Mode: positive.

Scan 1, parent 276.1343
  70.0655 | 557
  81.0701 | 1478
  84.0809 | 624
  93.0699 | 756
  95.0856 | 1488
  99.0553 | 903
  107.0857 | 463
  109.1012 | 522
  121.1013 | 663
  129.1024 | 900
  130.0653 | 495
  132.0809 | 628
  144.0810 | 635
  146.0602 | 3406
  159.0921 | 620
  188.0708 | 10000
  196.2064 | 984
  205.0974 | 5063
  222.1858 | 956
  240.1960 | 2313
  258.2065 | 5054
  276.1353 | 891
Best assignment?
Tentatively Alanyl-tryptophan, CC(N)C(=O)NC(Cc1c[nH]c2ccccc12)C(=O)O or a related isomer (C14H17N3O3, [M+H]+). Likely class: Carboxylic acids and derivatives. (p = 0.63). It comes off at 7.7 min.
Annotated peaks: 276.1353 C14H18N3O3+ precursor; 205.0974 C11H13N2O2+ (loss of C3H5NO); 188.0708 C11H10NO2+ (loss of C3H8N2O); 159.0921 C10H11N2+; 146.0602 C9H8NO+; 144.0810 C10H10N+; 132.0809 C9H10N+; 130.0653 C9H8N+; 129.1024 C6H13N2O+; 121.1013 C9H13+; 109.1012 C8H13+; 107.0857 C8H11+; 99.0553 C4H7N2O+; 95.0856 C7H11+; 93.0699 C7H9+; 84.0809 C5H10N+; 81.0701 C6H9+; 70.0655 C4H8N+
Candidates for C14H17N3O3 [M+H]+, with the chance of each: Alanyl-tryptophan, CC(N)C(=O)NC(Cc1c[nH]c2ccccc12)C(=O)O, p=63%; CC(N)C(=O)NC(Cc1cc2ccccc2[nH]1)C(=O)O, p=4%; something else, p=33%

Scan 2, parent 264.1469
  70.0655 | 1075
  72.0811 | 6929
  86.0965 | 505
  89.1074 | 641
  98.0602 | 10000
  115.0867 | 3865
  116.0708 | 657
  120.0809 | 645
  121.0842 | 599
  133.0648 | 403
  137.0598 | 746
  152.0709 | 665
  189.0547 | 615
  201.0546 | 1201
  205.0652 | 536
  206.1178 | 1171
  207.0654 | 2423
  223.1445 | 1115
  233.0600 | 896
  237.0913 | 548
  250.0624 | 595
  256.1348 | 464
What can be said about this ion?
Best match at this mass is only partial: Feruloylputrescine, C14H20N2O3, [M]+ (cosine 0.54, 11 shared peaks). No confident formula. Small ions: 120.0809 C8H10N+, 116.0708 C5H10NO2+, 115.0867 C5H11N2O+, 98.0602 C5H8NO+, 89.1074 C4H13N2+, 86.0965 C5H12N+, 72.0811 C4H10N+, 70.0655 C4H8N+. It comes off at 7.7 min.

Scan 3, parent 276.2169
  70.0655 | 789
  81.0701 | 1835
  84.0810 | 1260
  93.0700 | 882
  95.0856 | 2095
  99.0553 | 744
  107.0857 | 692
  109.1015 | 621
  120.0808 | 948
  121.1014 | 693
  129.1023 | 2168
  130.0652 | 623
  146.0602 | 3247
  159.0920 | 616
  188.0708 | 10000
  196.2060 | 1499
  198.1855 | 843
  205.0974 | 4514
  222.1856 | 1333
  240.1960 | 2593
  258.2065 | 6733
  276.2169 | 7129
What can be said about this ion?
Likely formula C14H29NO4 ([M+H]+, ion C14H30NO4+). It comes off at 7.7 min.

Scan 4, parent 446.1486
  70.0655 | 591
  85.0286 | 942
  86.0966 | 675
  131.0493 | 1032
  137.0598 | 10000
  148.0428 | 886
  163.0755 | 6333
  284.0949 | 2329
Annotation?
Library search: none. Candidate ion formulas, none certain: C21H25N3O6P+ (92% of fragment height). Neutral losses: C6H10O5 to 284.0949. Small ions: 86.0966 C5H12N+, 85.0286 C4H5O2+, 70.0655 C4H8N+. It comes off at 7.7 min.

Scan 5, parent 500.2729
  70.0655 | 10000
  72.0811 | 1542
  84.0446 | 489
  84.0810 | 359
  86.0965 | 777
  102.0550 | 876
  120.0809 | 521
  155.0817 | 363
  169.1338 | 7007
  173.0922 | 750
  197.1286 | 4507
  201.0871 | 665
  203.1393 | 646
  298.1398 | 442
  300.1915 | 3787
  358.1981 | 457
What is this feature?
Likely formula C22H37N5O8 ([M+H]+, ion C22H38N5O8+). Likely class: Polypeptides. (p = 0.78). It comes off at 7.7 min.
Annotated peaks: 358.1981 C16H28N3O6+; 300.1915 C14H26N3O4+; 298.1398 C13H20N3O5+; 203.1393 C9H19N2O3+; 201.0871 C8H13N2O4+; 197.1286 C10H17N2O2+; 173.0922 C7H13N2O3+; 169.1338 C9H17N2O+; 120.0809 C8H10N+; 102.0550 C4H8NO2+; 86.0965 C5H12N+; 84.0446 C4H6NO+; 72.0811 C4H10N+; 70.0655 C4H8N+

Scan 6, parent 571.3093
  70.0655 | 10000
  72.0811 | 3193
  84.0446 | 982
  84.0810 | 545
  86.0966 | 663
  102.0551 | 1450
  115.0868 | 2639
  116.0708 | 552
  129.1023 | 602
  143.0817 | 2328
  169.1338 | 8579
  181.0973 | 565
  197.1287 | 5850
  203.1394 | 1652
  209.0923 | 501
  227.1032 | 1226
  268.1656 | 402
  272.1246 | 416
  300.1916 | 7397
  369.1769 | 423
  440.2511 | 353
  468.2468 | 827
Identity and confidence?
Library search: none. Candidate ion formulas, none certain: C25H43N6O9+ (100% of fragment height). Small ions: 169.1338 C9H17N2O+, 143.0817 C6H11N2O2+, 129.1023 C6H13N2O+, 116.0708 C5H10NO2+, 115.0868 C5H11N2O+, 102.0551 C4H8NO2+, 86.0966 C5H12N+, 84.0810 C5H10N+, 84.0446 C4H6NO+, 72.0811 C4H10N+, 70.0655 C4H8N+. It comes off at 7.7 min.

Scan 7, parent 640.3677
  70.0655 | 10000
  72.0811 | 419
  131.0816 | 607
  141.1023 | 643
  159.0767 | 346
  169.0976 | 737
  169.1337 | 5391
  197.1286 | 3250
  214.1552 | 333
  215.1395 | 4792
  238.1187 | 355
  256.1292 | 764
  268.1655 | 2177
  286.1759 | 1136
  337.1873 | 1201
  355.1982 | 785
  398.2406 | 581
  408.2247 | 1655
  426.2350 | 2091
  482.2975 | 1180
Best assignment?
Likely formula C29H49N7O9 ([M+H]+, ion C29H50N7O9+). Likely class: Polypeptides. (p = 0.83). It comes off at 7.8 min.
Annotated peaks: 482.2975 C23H40N5O6+; 426.2350 C19H32N5O6+; 286.1759 C13H24N3O4+; 268.1655 C13H22N3O3+; 256.1292 C11H18N3O4+; 215.1395 C10H19N2O3+; 197.1286 C10H17N2O2+; 169.1337 C9H17N2O+; 169.0976 C8H13N2O2+; 141.1023 C7H13N2O+; 131.0816 C5H11N2O2+; 72.0811 C4H10N+; 70.0655 C4H8N+

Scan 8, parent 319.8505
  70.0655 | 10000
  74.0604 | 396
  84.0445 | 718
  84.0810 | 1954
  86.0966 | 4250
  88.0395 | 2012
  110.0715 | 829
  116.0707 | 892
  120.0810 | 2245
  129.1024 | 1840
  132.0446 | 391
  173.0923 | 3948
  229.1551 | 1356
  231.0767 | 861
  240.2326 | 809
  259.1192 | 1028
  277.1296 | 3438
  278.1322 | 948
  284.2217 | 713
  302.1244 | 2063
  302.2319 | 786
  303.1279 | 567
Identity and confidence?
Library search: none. No confident formula. Small ions: 116.0707 C5H10NO2+, 110.0715 C5H8N3+, 88.0395 C3H6NO2+, 86.0966 C5H12N+, 84.0810 C5H10N+, 84.0445 C4H6NO+, 70.0655 C4H8N+. It comes off at 7.7 min.

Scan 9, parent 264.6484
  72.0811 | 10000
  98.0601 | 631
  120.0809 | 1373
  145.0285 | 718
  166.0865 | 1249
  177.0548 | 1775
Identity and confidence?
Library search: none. No confident formula. It comes off at 7.7 min.

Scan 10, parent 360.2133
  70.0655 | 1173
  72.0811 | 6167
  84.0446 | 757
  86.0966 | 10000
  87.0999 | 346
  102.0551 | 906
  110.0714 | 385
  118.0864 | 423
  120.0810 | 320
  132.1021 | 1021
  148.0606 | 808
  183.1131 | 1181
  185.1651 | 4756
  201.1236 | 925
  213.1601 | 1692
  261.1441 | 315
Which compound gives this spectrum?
Likely formula C16H29N3O6 ([M+H]+, ion C16H30N3O6+). (p = 0.95). It comes off at 7.7 min.
Annotated peaks: 213.1601 C11H21N2O2+; 201.1236 C9H17N2O3+; 185.1651 C10H21N2O+; 183.1131 C9H15N2O2+; 148.0606 C5H10NO4+; 132.1021 C6H14NO2+; 118.0864 C5H12NO2+; 102.0551 C4H8NO2+; 86.0966 C5H12N+; 84.0446 C4H6NO+; 72.0811 C4H10N+; 70.0655 C4H8N+
Candidates for C16H29N3O6 [M+H]+, with the chance of each: Val-Glu-Ile, CCC(C)C(NC(=O)C(CCC(=O)O)NC(=O)C(N)C(C)C)C(=O)O, p=7%; Glu-Val-Ile, CCC(C)C(NC(=O)C(NC(=O)C(N)CCC(=O)O)C(C)C)C(=O)O, p=3%; something else, p=90%

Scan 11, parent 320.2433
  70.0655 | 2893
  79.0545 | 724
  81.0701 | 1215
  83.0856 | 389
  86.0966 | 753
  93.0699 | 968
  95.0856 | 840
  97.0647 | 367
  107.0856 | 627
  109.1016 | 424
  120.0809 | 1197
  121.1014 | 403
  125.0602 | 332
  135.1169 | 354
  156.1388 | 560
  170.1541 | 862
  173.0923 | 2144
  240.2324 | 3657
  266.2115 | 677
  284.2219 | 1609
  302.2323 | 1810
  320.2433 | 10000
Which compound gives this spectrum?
Likely formula C16H33NO5 ([M+H]+, ion C16H34NO5+). (p = 0.82). It comes off at 7.8 min.
Annotated peaks: 320.2433 C16H34NO5+ precursor; 302.2323 C16H32NO4+ (loss of H2O); 284.2219 C16H30NO3+ (loss of 2 H2O); 266.2115 C16H28NO2+ (loss of 3 H2O); 240.2324 C15H30NO+ (loss of CH4O4); 170.1541 C10H20NO+; 156.1388 C9H18NO+; 135.1169 C10H15+; 125.0602 C7H9O2+; 121.1014 C9H13+; 120.0809 C8H10N+; 109.1016 C8H13+; 107.0856 C8H11+; 97.0647 C6H9O+; 95.0856 C7H11+; 93.0699 C7H9+; 86.0966 C5H12N+; 83.0856 C6H11+; 81.0701 C6H9+; 79.0545 C6H7+; 70.0655 C4H8N+

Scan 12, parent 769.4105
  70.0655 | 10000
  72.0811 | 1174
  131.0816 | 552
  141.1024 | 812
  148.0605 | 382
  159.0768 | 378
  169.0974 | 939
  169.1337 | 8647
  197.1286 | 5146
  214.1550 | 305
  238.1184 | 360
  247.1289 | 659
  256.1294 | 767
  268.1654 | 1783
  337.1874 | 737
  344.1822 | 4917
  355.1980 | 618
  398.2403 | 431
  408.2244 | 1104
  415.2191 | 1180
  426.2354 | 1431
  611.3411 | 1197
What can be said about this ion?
Likely formula C34H56N8O12 ([M+H]+, ion C34H57N8O12+). (p = 0.78). It comes off at 7.7 min.
Annotated peaks: 268.1654 C13H22N3O3+; 256.1294 C11H18N3O4+; 247.1289 C10H19N2O5+; 197.1286 C10H17N2O2+; 169.1337 C9H17N2O+; 169.0974 C8H13N2O2+; 141.1024 C7H13N2O+; 131.0816 C5H11N2O2+; 72.0811 C4H10N+; 70.0655 C4H8N+

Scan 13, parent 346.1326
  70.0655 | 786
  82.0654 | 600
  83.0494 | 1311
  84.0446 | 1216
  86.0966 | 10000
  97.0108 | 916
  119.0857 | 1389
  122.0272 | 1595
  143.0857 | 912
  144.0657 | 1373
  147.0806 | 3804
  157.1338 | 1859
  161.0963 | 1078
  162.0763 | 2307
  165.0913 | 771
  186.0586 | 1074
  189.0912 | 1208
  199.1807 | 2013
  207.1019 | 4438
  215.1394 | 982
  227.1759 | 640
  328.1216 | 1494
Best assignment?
Likely formula C15H23NO6S ([M+H]+, ion C15H24NO6S+). This scan alone may not settle the call. (p = 0.82). It comes off at 7.7 min.
Annotated peaks: 328.1216 C15H22NO5S+ (loss of H2O); 207.1019 C12H15O3+; 189.0912 C12H13O2+; 186.0586 C8H12NO2S+; 165.0913 C10H13O2+; 162.0763 C6H12NO4+; 161.0963 C11H13O+; 147.0806 C10H11O+; 144.0657 C6H10NO3+; 143.0857 C11H11+; 122.0272 C3H8NO2S+; 119.0857 C9H11+; 97.0108 C5H5S+; 86.0966 C5H12N+; 84.0446 C4H6NO+; 83.0494 C5H7O+; 82.0654 C5H8N+; 70.0655 C4H8N+

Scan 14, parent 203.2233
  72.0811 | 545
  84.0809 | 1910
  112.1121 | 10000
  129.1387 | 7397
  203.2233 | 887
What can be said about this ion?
Spermine, NCCCNCCCCNCCCN; C10H26N4, [M+H]+. No standard was run. Much of the strong signal is not assigned to this ion. It comes off at 7.8 min.

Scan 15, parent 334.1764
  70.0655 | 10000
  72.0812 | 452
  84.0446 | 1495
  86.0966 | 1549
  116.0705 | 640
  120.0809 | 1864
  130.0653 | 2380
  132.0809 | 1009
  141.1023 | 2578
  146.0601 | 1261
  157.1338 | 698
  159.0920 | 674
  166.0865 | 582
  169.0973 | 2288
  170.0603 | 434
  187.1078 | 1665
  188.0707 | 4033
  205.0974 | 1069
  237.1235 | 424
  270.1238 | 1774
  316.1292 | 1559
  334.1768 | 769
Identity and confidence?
Likely Pro-Ala-Phe, CC(NC(=O)C1CCCN1)C(=O)NC(Cc1ccccc1)C(=O)O or a close isomer (C17H23N3O4, [M+H]+). Likely class: Polypeptides. (p = 0.73). It comes off at 7.8 min.
Annotated peaks: 334.1768 C17H24N3O4+ precursor; 270.1238 C15H16N3O2+ (loss of C2H8O2); 237.1235 C12H17N2O3+ (loss of C5H7NO); 205.0974 C11H13N2O2+; 188.0707 C11H10NO2+; 187.1078 C8H15N2O3+; 170.0603 C11H8NO+; 169.0973 C8H13N2O2+; 166.0865 C9H12NO2+; 159.0920 C10H11N2+; 157.1338 C8H17N2O+; 146.0601 C9H8NO+; 141.1023 C7H13N2O+; 132.0809 C9H10N+; 130.0653 C9H8N+; 120.0809 C8H10N+; 116.0705 C5H10NO2+; 86.0966 C5H12N+; 84.0446 C4H6NO+; 72.0812 C4H10N+; 70.0655 C4H8N+
Candidates for C17H23N3O4 [M+H]+, with the chance of each: Pro-Ala-Phe, CC(NC(=O)C1CCCN1)C(=O)NC(Cc1ccccc1)C(=O)O, p=73%; something else, p=27%

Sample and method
Organism: Solanum lycopersicum
Instrument: Q Exactive
Sample metadata: extract: methanol-water (1:1); material: Skin; method: Scherzo column, positive ESI, Q Exactive
Title: Tomato Endophyte Positive Mode
Tags: Tomato, Endophyte
Repository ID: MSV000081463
